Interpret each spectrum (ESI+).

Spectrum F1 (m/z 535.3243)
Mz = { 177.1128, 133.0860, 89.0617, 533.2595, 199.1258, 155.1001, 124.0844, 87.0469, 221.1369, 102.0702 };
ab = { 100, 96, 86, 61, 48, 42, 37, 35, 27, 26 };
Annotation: No formula scored well. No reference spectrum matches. Retention time: 238 s.

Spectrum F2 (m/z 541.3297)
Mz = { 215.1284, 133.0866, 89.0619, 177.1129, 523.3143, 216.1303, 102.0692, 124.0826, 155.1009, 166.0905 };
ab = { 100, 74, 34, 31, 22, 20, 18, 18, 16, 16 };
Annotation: No formula scored well. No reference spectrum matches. Retention time: 238 s.

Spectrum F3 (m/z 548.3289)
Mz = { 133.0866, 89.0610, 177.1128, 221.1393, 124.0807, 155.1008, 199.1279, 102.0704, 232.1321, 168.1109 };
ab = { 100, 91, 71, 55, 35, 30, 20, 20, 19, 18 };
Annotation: Ion formula probably C23H50NO13+. This scan alone may not settle the call. Retention time: 239 s.

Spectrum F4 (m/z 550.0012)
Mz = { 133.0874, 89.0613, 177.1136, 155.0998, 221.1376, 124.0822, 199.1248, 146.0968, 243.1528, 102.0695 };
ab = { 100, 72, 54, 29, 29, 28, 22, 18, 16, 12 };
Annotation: Small ions: 146.0968 C10H12N+. No formula scored well. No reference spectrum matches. Retention time: 239 s.

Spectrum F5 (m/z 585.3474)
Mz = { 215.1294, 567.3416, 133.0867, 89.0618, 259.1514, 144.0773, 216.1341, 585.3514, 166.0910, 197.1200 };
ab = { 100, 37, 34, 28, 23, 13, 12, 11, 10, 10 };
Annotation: Ion formula probably C27H53O13+. This scan alone may not settle the call. Retention time: 240 s.

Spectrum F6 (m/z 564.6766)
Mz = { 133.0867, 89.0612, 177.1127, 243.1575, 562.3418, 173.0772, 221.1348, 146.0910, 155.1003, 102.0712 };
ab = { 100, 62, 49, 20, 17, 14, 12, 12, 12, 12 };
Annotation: No formula scored well. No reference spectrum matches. Retention time: 241 s.

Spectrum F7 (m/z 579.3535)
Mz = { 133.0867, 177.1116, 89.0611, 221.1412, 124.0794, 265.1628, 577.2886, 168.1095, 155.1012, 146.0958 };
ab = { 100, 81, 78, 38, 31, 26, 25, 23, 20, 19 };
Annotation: Ion formula probably C32H51O9+. This scan alone may not settle the call. Retention time: 242 s.

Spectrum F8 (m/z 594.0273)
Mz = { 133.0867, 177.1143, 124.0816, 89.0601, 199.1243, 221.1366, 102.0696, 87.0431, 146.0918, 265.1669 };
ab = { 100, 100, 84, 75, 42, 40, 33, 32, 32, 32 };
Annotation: Small ions: 146.0918 C5H12N3O2+, 89.0601 C4H9O2+, 87.0431 C4H7O2+. Possible markers: 89.0601 (polyethylene glycol unit). No formula scored well. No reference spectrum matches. Retention time: 243 s.

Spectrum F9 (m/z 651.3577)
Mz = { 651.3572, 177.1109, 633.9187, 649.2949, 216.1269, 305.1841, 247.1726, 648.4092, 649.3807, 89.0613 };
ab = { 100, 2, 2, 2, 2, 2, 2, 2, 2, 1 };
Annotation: Ion formula probably C29H56NaO14+. Another ion of the same compound would help confirm this. Retention time: 244 s.

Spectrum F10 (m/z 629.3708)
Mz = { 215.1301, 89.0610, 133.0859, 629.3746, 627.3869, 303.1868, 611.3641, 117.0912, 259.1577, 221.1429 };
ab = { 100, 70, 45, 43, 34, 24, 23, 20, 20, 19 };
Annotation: Ion formula probably C29H57O14+. This scan alone may not settle the call. Much of the strong signal is not assigned to this ion. Retention time: 244 s.

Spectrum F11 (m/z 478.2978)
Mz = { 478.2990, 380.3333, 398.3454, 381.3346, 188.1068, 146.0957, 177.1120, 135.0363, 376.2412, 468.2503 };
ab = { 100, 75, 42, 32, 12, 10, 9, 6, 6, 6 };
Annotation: Ion formula probably C27H44NO4S+. This scan alone may not settle the call. Retention time: 244 s.

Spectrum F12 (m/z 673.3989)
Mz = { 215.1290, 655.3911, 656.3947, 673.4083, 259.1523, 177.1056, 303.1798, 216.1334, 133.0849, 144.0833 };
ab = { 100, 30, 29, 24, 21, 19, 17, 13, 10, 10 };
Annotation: Ion formula probably C31H61O15+. This scan alone may not settle the call. Retention time: 246 s.

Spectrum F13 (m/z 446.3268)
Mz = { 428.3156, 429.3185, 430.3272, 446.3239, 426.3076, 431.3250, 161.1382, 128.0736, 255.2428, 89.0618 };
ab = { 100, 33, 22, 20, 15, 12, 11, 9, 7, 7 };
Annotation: Ion formula C27H44NO4+; adduct and structure open. This scan alone may not settle the call. Retention time: 246 s.
Peak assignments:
- 446.3239 C27H44NO4+ (precursor)
- 428.3156 C27H42NO3+

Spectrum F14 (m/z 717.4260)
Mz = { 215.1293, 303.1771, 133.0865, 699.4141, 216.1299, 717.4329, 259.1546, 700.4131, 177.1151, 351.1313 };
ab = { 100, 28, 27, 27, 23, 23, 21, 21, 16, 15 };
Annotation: Ion formula probably C33H65O16+. This scan alone may not settle the call. Retention time: 247 s.

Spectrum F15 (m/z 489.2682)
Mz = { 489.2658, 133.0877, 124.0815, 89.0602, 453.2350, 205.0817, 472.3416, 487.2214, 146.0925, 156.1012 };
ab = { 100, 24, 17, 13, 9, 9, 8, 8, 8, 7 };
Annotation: Small ions: 89.0602 C4H9O2+. Possible markers: 89.0602 (polyethylene glycol unit). No formula scored well. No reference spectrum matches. Retention time: 248 s.

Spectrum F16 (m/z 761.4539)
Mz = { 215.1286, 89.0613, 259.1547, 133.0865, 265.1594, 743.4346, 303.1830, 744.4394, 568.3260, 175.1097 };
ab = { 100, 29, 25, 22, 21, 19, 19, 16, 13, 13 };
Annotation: C35H69O17+; most likely C35H68O17 as [M+H]+. No structure assigned. This scan alone may not settle the call. Retention time: 248 s.
Ranked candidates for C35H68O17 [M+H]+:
- O=C(O)CCCCCCCC(=O)OCCOCCOCCOCCOCCOCCOCCOCCOCCOCCOCCOCCOCCO (in silico), p=0.15
- something else, p=0.85
Peak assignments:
- 265.1594 C19H21O+
- 259.1547 C13H23O5+
- 215.1286 C11H19O4+

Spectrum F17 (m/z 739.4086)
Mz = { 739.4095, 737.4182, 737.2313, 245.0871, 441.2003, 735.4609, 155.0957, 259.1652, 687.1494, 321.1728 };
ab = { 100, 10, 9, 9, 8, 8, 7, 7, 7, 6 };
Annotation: Ion formula C33H64NaO16+; adduct and structure open. Another ion of the same compound would help confirm this. Retention time: 249 s.

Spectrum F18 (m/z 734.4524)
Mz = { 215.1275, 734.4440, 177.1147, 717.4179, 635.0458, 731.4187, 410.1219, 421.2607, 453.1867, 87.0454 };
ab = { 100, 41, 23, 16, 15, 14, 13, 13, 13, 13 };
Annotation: Ion formula C33H68NO16+; adduct and structure open. This scan alone may not settle the call. Retention time: 249 s.

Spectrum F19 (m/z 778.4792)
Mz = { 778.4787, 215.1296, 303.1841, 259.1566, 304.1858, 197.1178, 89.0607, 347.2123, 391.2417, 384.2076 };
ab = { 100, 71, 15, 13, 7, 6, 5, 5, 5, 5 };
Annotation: Ion formula C35H72NO17+; adduct and structure open. This scan alone may not settle the call. Retention time: 249 s.
Peak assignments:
- 778.4787 C35H72NO17+ (precursor)
- 391.2417 C30H31+
- 303.1841 C18H25NO3+•
- 259.1566 C16H21NO2+•
- 215.1296 C14H17NO+•
- 197.1178 C11H17O3+

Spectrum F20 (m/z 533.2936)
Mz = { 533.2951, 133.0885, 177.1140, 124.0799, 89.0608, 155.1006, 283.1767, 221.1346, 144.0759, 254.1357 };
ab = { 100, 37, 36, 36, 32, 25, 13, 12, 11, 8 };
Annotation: Ion formula probably C26H45O11+. This scan alone may not settle the call. Retention time: 250 s.

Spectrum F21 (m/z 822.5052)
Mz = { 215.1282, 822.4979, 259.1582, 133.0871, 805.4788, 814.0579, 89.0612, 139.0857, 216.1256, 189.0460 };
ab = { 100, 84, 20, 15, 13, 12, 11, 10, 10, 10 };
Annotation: C37H76NO18+; most likely C37H72O18 as [M+NH4]+. No structure assigned. This scan alone may not settle the call. Retention time: 251 s.
Ranked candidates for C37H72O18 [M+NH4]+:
- O=C(O)CCCCCCCC(=O)OCCOCCOCCOCCOCCOCCOCCOCCOCCOCCOCCOCCOCCOCCO (in silico), p=0.16
- something else, p=0.84
Peak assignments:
- 822.4979 C37H76NO18+ (precursor)
- 805.4788 C37H73O18+
- 215.1282 C11H19O4+

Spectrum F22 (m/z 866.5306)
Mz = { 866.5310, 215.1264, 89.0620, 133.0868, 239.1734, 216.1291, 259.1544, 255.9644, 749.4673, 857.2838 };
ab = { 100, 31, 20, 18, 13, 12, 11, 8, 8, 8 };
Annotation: Ion formula C39H80NO19+; adduct and structure open. This scan alone may not settle the call. Retention time: 252 s.

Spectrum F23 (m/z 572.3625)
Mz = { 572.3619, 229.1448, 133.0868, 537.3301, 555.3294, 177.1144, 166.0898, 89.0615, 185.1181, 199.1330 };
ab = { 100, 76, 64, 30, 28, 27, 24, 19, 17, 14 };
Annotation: Ion formula probably C26H54NO12+. This scan alone may not settle the call. Retention time: 252 s.

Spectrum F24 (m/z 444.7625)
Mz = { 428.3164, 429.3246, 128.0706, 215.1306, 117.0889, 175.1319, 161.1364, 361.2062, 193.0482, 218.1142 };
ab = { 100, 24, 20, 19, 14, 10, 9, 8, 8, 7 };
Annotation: Small ions: 128.0706 C6H10NO2+. No formula scored well. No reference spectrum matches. Retention time: 252 s.

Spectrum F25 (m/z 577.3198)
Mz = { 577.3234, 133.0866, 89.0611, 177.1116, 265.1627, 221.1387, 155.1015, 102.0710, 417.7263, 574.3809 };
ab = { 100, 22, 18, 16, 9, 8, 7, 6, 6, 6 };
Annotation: Ion formula probably C28H49O12+. This scan alone may not settle the call. Retention time: 253 s.

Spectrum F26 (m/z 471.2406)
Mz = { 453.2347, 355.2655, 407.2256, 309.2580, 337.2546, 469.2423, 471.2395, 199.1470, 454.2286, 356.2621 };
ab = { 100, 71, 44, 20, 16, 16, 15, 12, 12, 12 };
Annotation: C24H39O7S+; most likely C24H38O7S as [M+H]+. No structure assigned. Class: Steroids and steroid derivatives. Retention time: 254 s.
Peak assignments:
- 471.2395 C24H39O7S+ (precursor)
- 407.2256 C23H35O4S+
- 355.2655 C21H39O2S+
- 337.2546 C21H37OS+
- 309.2580 C23H33+
- 199.1470 C15H19+

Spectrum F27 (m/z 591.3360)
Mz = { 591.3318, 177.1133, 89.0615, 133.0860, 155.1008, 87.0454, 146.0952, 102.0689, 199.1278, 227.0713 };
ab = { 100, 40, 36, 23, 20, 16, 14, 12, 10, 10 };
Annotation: Ion formula probably C29H51O12+. This scan alone may not settle the call. Retention time: 255 s.

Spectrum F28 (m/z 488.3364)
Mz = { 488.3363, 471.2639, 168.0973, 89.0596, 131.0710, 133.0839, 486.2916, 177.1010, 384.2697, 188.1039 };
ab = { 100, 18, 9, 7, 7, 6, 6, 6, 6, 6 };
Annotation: Ion formula probably C29H46NO5+. This scan alone may not settle the call. Retention time: 255 s.

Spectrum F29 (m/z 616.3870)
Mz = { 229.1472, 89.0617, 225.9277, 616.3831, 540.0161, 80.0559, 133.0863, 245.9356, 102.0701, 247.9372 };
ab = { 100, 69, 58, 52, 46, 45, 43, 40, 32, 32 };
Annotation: No formula scored well. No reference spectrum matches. Retention time: 256 s.

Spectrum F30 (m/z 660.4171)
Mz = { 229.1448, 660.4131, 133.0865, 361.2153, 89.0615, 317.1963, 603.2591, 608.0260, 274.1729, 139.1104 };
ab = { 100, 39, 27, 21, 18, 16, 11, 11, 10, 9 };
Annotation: Ion formula probably C30H62NO14+. Retention time: 256 s.
Peak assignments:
- 660.4131 C30H62NO14+ (precursor)
- 361.2153 C25H29O2+
- 317.1963 C16H29O6+
- 229.1448 C15H19NO+•

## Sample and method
Sample origin: Homo sapiens
MS platform: maXis
Study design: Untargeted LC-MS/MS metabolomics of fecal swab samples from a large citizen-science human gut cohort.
Clinical group: unhealthy (not otherwise specified)
Extract: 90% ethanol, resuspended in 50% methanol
Material: feces
Dataset: AmericanGut3K dataset
Tags: Fecal
Repository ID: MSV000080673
